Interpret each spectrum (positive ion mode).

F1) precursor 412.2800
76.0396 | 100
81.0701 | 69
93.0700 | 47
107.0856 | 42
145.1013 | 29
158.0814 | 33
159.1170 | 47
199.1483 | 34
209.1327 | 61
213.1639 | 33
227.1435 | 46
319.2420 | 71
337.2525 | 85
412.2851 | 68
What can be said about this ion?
By mass alone: 159.1170 C12H15+, 145.1013 C11H13+, 107.0856 C8H11+, 93.0700 C7H9+, 81.0701 C6H9+, 76.0396 C2H6NO2+. Eluted at 225 s.

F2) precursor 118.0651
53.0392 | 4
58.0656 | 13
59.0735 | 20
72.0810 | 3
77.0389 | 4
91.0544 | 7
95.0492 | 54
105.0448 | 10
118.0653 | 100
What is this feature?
Composition C8H8N+; not identified further. Eluted at 227 s.

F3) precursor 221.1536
81.0701 | 22 C6H9+ loss of C8H12O2
91.0543 | 21 C7H7+ loss of C7H14O2
93.0700 | 23 C7H9+ loss of C7H12O2
105.0336 | 100 C7H5O+ loss of C7H16O
105.0700 | 30 C8H9+ loss of C6H12O2
119.0856 | 42 C9H11+ loss of C5H10O2
126.0551 | 33
133.1013 | 31 C10H13+ loss of C4H8O2
138.0550 | 32
157.1013 | 24 C12H13+ loss of C2H8O2
161.1327 | 54 C12H17+ loss of C2H4O2
175.1120 | 28 C12H15O+ loss of C2H6O
203.1433 | 21 C14H19O+ loss of H2O
221.1539 | 43 C14H21O2+ precursor
Annotation?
C14H21O2+; most likely C14H20O2 as [M+H]+. No structure assigned. Eluted at 223 s.

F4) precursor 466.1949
81.0701 | 9 C6H9+
85.0650 | 35 C5H9O+
87.0442 | 8 C4H7O2+
95.0855 | 8 C7H11+
151.1119 | 8 C10H15O+
153.1274 | 7 C10H17O+
163.0868 | 12 C9H11N2O+
285.1232 | 18 C16H17N2O3+ loss of C9H11NO3
289.1775 | 8
297.1225 | 8 C17H17N2O3+ loss of C8H11NO3
304.1175 | 22 C16H18NO5+ loss of C9H10N2O
389.1488 | 8 C23H21N2O4+ loss of C2H7NO2
406.1763 | 20 C23H24N3O4+ loss of C2H4O2
466.1971 | 100 C25H28N3O6+ precursor
Identity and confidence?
C25H28N3O6+; most likely C25H27N3O6 as [M+H]+. No structure assigned. Class: Tetrapyrroles and derivatives. Eluted at 226 s.
Structure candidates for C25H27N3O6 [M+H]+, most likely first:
Uroerythrin, C=CC1=C(C)C(=O)N=C1C=c1[nH]c(=Cc2[nH]c(O)c(C)c2CCC(=O)O)c(CCC(=O)O)c1C 21%
C=CC1=C(C)C(=Cc2[nH]c(C=C3NC(=O)C(C)=C3CCC(=O)O)c(CCC(=O)O)c2C)NC1=O 18%
something else 61%

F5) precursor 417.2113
67.0546 | 24 C5H7+
81.0701 | 45 C6H9+
93.0700 | 52 C7H9+
95.0856 | 63 C7H11+
107.0856 | 42 C8H11+
109.1013 | 37 C8H13+
121.1012 | 88 C9H13+
135.1169 | 35 C10H15+
163.1483 | 37 C12H19+
177.1639 | 100 C13H21+
187.1482 | 54 C14H19+
205.1589 | 61 C14H21O+
223.1695 | 94 C14H23O2+ loss of C6H10O7
417.2097 | 41 C20H33O9+ precursor
Which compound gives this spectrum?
Best ion formula, uncertain: C20H33O9+. Eluted at 224 s.

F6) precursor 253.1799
119.0856 | 34 C9H11+ loss of C6H14O3
133.1012 | 67 C10H13+ loss of C5H12O3
147.1169 | 34 C11H15+ loss of C4H10O3
149.1326 | 56 C11H17+ loss of C4H8O3
171.1169 | 38 C13H15+ loss of C2H10O3
173.1326 | 82 C13H17+ loss of C2H8O3
175.1118 | 31 C12H15O+ loss of C3H10O2
189.1275 | 30 C13H17O+ loss of C2H8O2
189.1638 | 47 C14H21+ loss of CH2O2 + H2O
193.1224 | 32 C12H17O2+ loss of C3H8O
217.1227 | 100
217.1577 | 35 C15H21O+ loss of 2 H2O
235.1331 | 49
235.1695 | 92 C15H23O2+ loss of H2O
What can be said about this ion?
Composition C15H25O3+; not identified further. Eluted at 220 s.

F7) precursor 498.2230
120.0809 | 14 C8H10N+
129.0183 | 8 C5H5O4+
148.0758 | 100 C9H10NO+
157.0134 | 7 C6H5O5+
185.0810 | 7 C9H13O4+
255.1129 | 11 C15H15N2O2+
269.1565 | 6
273.1232 | 46 C15H17N2O3+
315.1335 | 11 C17H19N2O4+ loss of C9H13NO3
321.1670 | 6 C13H25N2O7+ loss of C13H7N
333.1445 | 98 C17H21N2O5+ loss of C9H11NO2
334.1474 | 6
345.1448 | 7 C18H21N2O5+ loss of C8H11NO2
480.2137 | 14 C26H30N3O6+ loss of H2O
Annotation?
C26H32N3O7+; most likely C26H31N3O7 as [M+H]+. No structure assigned. Eluted at 215 s.

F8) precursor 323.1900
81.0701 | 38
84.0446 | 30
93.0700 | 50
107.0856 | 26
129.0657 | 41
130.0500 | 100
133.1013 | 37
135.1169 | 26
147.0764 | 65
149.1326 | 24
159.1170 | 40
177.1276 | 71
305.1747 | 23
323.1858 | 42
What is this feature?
By mass alone: 159.1170 C12H15+, 149.1326 C11H17+, 135.1169 C10H15+, 133.1013 C10H13+, 107.0856 C8H11+, 93.0700 C7H9+, 84.0446 C4H6NO+, 81.0701 C6H9+. Often a marker: 84.0446 (glutamate or glutamine fragment); isomers are possible. Eluted at 222 s.

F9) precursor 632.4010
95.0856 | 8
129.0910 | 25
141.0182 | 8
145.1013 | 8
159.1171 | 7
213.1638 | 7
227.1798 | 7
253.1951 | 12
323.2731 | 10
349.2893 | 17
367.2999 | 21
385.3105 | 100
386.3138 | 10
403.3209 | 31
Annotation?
C32H58NO11+; most likely C32H54O11 as [M+NH4]+. No structure assigned. Eluted at 226 s.

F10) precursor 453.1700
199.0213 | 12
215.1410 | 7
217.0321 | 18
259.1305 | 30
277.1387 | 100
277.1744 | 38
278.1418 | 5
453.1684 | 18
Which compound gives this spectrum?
Neutral losses: C6H8O6 to 277.1387. Ranked ion formulas (unconfirmed): C21H29N2O7S+ (score 0.16, explains 95%). Eluted at 223 s.

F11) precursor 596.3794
84.0446 | 14 C4H6NO+
98.0601 | 4 C5H8NO+
126.0550 | 58 C6H8NO2+
135.1169 | 4 C10H15+
138.0550 | 98 C7H8NO2+
144.0656 | 21 C6H10NO3+
168.0657 | 39 C8H10NO3+
186.0762 | 40 C8H12NO4+
204.0869 | 100 C8H14NO5+
222.0976 | 5 C8H16NO6+
357.2791 | 6 C24H37O2+
Identity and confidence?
Tentatively CC(=O)NC1C(OC2CC3C4CCC(C(C)CCC(=O)O)C4(C)CCC3C3(C)CCC(O)CC23)OC(CO)C(O)C1O or a related isomer (C32H53NO9, [M+H]+). Class: Steroids and steroid derivatives. Eluted at 222 s.
Structure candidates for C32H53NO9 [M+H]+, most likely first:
CC(=O)NC1C(OC2CC3C4CCC(C(C)CCC(=O)O)C4(C)CCC3C3(C)CCC(O)CC23)OC(CO)C(O)C1O 11%
CC(=O)NC1C(OC2CCC3(C)C(C2)CC(O)C2C3CCC3(C)C(C(C)CCC(=O)O)CCC23)OC(CO)C(O)C1O 8%
CC(=O)NC1C(OC2CC3CC(O)CCC3(C)C3CCC4(C)C(C(C)CCC(=O)O)CCC4C23)OC(CO)C(O)C1O 5%
CC(=O)NC1C(OC2CCC3(C)C(CCC4C3CC(O)C3(C)C(C(C)CCC(=O)O)CCC43)C2)OC(CO)C(O)C1O 5%
CC(=O)NC1C(OC2CCC3(C)C(C2)C(O)CC2C4CCC(C(C)CCC(=O)O)C4(C)CCC23)OC(CO)C(O)C1O 4%
something else 67%

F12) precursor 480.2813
67.0546 | 21 C5H7+
69.0703 | 20 C5H9+
81.0701 | 42 C6H9+
95.0856 | 34 C7H11+
109.1013 | 30 C8H13+
121.1012 | 33 C9H13+
123.1169 | 25 C9H15+
135.1169 | 32 C10H15+
143.0704 | 22 C7H11O3+
205.1953 | 36 C15H25+
215.1796 | 23 C16H23+
233.1902 | 40 C16H25O+
251.2006 | 100 C16H27O2+
269.2108 | 49 C16H29O3+
Annotation?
C22H42NO10+; most likely C22H38O10 as [M+NH4]+. No structure assigned. Eluted at 227 s.

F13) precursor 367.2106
81.0701 | 45 C6H9+
95.0856 | 40 C7H11+
119.0856 | 31 C9H11+
133.1011 | 31 C10H13+
145.1012 | 35 C11H13+
215.1070 | 31
229.1222 | 33
267.1741 | 34 C19H23O+ loss of CH8O5
285.1848 | 34 C19H25O2+ loss of CH6O4
295.1691 | 71 C20H23O2+ loss of H8O4
313.1794 | 93 C20H25O3+ loss of 3 H2O
331.1901 | 100 C20H27O4+ loss of 2 H2O
349.2000 | 36 C20H29O5+ loss of H2O
367.2098 | 78 C20H31O6+ precursor
What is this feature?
Best ion formula, uncertain: C20H31O6+. Eluted at 218 s.

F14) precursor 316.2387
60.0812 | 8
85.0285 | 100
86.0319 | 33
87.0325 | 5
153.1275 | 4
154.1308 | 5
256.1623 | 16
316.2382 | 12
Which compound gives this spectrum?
By mass alone: 85.0285 C4H5O2+, 60.0812 C3H10N+. Often a marker: 85.0285 (the acylcarnitine marker); isomers are possible. Eluted at 222 s.

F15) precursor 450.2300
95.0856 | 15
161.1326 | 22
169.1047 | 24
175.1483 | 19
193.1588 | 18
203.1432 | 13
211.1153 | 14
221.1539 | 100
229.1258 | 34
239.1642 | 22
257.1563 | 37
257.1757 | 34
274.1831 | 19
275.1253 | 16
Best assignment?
By mass alone: 161.1326 C12H17+, 95.0856 C7H11+. Ranked ion formulas (unconfirmed): C24H36NO5S+ (score 0.21, explains 95%). Eluted at 216 s.

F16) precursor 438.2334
81.0701 | 8 C6H9+
95.0856 | 7 C7H11+
107.0856 | 6 C8H11+
149.1327 | 20 C11H17+
153.0911 | 6 C9H13O2+
163.1483 | 27 C12H19+
173.1328 | 9 C13H17+
181.1589 | 21 C12H21O+
191.1431 | 19 C13H19O+
199.1693 | 14 C12H23O2+
209.1538 | 49 C13H21O2+
227.1643 | 14 C13H23O3+
245.1748 | 100 C13H25O4+ loss of C6H11NO6
263.1621 | 12
Identity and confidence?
C19H36NO10+; most likely C19H32O10 as [M+NH4]+. No structure assigned. A better scan would help confirm this. Eluted at 219 s.

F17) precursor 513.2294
81.0701 | 7 C6H9+
85.0286 | 22 C4H5O2+
109.1013 | 6 C8H13+
125.0962 | 8 C8H13O+
149.0963 | 13 C10H13O+
165.0912 | 100 C10H13O2+
177.0912 | 9 C11H13O2+
189.0913 | 7 C12H13O2+
203.1067 | 22 C13H15O2+
273.1484 | 6 C17H21O3+
283.1693 | 26 C19H23O2+
301.1797 | 47 C19H25O3+
319.1906 | 35 C19H27O4+ loss of C6H10O7
337.2354 | 8
Best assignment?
C25H37O11+; most likely C25H36O11 as [M+H]+. No structure assigned. Eluted at 224 s.

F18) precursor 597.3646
95.0856 | 17 C7H11+
126.0551 | 47
129.0911 | 23 C7H13O2+
138.0551 | 26
145.1012 | 19 C11H13+
159.1170 | 15 C12H15+
204.0869 | 47
213.1639 | 14 C16H21+
227.1799 | 15 C17H23+
253.1951 | 20 C19H25+
323.2733 | 14 C24H35+
349.2894 | 27
367.2999 | 33 C26H39O+
385.3105 | 100 C26H41O2+
What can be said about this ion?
Best ion formula, uncertain: C32H53O10+. Class: Steroids and steroid derivatives. Eluted at 227 s.

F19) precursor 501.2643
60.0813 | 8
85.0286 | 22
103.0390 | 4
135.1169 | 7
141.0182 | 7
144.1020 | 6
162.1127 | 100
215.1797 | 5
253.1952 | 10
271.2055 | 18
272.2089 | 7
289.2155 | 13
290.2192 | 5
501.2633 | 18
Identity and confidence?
By mass alone: 135.1169 C10H15+, 85.0286 C4H5O2+, 60.0813 C3H10N+. Often a marker: 85.0286 (the acylcarnitine marker); isomers are possible. Eluted at 215 s.

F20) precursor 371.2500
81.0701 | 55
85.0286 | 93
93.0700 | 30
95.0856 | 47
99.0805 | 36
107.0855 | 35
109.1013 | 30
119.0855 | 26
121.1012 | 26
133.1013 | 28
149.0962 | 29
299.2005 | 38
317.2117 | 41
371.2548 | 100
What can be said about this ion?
By mass alone: 133.1013 C10H13+, 121.1012 C9H13+, 119.0855 C9H11+, 109.1013 C8H13+, 107.0855 C8H11+, 95.0856 C7H11+, 93.0700 C7H9+, 85.0286 C4H5O2+, 81.0701 C6H9+. Eluted at 218 s.

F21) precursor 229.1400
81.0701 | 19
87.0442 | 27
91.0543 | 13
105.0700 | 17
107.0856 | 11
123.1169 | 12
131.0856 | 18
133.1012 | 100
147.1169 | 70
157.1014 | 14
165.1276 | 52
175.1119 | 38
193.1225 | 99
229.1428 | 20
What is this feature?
No confident match or formula. Eluted at 220 s.

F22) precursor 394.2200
125.0961 | 5 C8H13O+
149.0963 | 8 C10H13O+
158.0814 | 6 C7H12NO3+
165.0912 | 100 C10H13O2+
166.0945 | 4
177.0911 | 8 C11H13O2+
189.0911 | 6 C12H13O2+
203.1067 | 21 C13H15O2+ loss of C8H17NO4
205.1224 | 5 C13H17O2+ loss of C8H15NO4
273.1486 | 5 C17H21O3+ loss of C4H11NO3
273.1846 | 5 C18H25O2+ loss of C3H7NO4
283.1689 | 15 C19H23O2+ loss of C2H9NO4
301.1793 | 26 C19H25O3+ loss of C2H7NO3
376.2122 | 10 C21H30NO5+ loss of H2O
What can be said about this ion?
C21H32NO6+; most likely C21H31NO6 as [M+H]+. No structure assigned. Eluted at 224 s.

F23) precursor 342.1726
81.0701 | 8 C6H9+
85.0286 | 100 C4H5O2+
95.0856 | 8 C7H11+
133.1013 | 9 C10H13+
181.0683 | 21 C10H13OS+ loss of C7H15NO3
199.0788 | 47 C10H15O2S+ loss of C7H13NO2
219.1743 | 8 C15H23O+ loss of C2H5NO3S
220.1781 | 9
259.1692 | 8 C17H23O2+ loss of H5NO2S
269.1534 | 8
283.0996 | 33 C14H19O4S+ loss of C3H9N
287.1631 | 13
305.1749 | 14
342.1721 | 33 C17H28NO4S+ precursor
What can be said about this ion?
Best ion formula, uncertain: C17H28NO4S+. A better scan would help confirm this. Eluted at 228 s.

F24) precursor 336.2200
60.0813 | 13 C3H10N+
81.0701 | 7 C6H9+
85.0286 | 100 C4H5O2+
91.0543 | 6 C7H7+
93.0700 | 5 C7H9+
105.0700 | 11 C8H9+
119.0857 | 5 C9H11+
131.0856 | 6 C10H11+
133.1012 | 25 C10H13+
144.1019 | 4 C7H14NO2+ loss of C12H16O2
147.1169 | 13 C11H15+ loss of C8H15NO4
157.1014 | 10 C12H13+ loss of C7H17NO4
175.1118 | 6 C12H15O+ loss of C7H15NO3
336.2171 | 42 C19H30NO4+ precursor
What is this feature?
C19H30NO4+; most likely C19H29NO4 as [M+H]+. No structure assigned. Eluted at 217 s.

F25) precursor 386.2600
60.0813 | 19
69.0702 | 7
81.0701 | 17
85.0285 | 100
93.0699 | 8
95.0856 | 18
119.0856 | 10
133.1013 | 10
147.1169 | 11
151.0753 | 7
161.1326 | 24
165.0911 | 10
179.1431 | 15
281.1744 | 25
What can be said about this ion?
By mass alone: 161.1326 C12H17+, 147.1169 C11H15+, 133.1013 C10H13+, 119.0856 C9H11+, 95.0856 C7H11+, 93.0699 C7H9+, 85.0285 C4H5O2+, 81.0701 C6H9+, 69.0702 C5H9+, 60.0813 C3H10N+. Often a marker: 85.0285 (the acylcarnitine marker); isomers are possible. Eluted at 218 s.

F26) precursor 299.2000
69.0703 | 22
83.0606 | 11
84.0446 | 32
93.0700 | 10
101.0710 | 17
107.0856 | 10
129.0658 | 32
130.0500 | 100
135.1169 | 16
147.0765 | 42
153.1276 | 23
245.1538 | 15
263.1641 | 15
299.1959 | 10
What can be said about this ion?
By mass alone: 135.1169 C10H15+, 107.0856 C8H11+, 93.0700 C7H9+, 84.0446 C4H6NO+, 83.0606 C4H7N2+, 69.0703 C5H9+. Often a marker: 84.0446 (glutamate or glutamine fragment); isomers are possible. Eluted at 215 s.

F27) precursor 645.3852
95.0856 | 16 C7H11+
107.0856 | 14 C8H11+
135.1168 | 15 C10H15+
141.0910 | 17 C8H13O2+
159.1017 | 20 C8H15O3+
213.1639 | 16 C16H21+
231.1415 | 33
253.1952 | 40 C19H25+
281.2260 | 15 C21H29+
379.2999 | 29
397.3105 | 62
412.2851 | 14
415.3211 | 100 C27H43O3+
433.3317 | 34 C27H45O4+
Best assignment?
Best ion formula, uncertain: C33H57O12+. Eluted at 213 s.

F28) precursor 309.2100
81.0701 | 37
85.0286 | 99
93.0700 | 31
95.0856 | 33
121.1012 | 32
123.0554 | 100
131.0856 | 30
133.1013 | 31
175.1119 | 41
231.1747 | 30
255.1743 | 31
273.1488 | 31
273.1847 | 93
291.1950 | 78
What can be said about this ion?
By mass alone: 133.1013 C10H13+, 131.0856 C10H11+, 121.1012 C9H13+, 95.0856 C7H11+, 93.0700 C7H9+, 85.0286 C4H5O2+, 81.0701 C6H9+. Eluted at 214 s.

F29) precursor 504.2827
60.0813 | 13 C3H10N+
69.0703 | 9 C5H9+
83.0857 | 7 C6H11+
85.0286 | 100 C4H5O2+
149.1326 | 7 C11H17+
167.1433 | 6 C11H19O+
269.1746 | 19 C15H25O4+
275.2002 | 7 C18H27O2+
328.2482 | 100 C18H34NO4+ loss of C6H8O6
329.2512 | 6
504.2805 | 22 C24H42NO10+ precursor
What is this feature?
Best ion formula, uncertain: C24H42NO10+. A better scan would help confirm this. Eluted at 216 s.

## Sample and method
Source: Homo sapiens
MS platform: Q Exactive
This injection: material: urine; clinical group: healthy; extract: methanol; method: C18 positive ESI, Q Exactive
Data set: Amerindians UrbanizationGradient
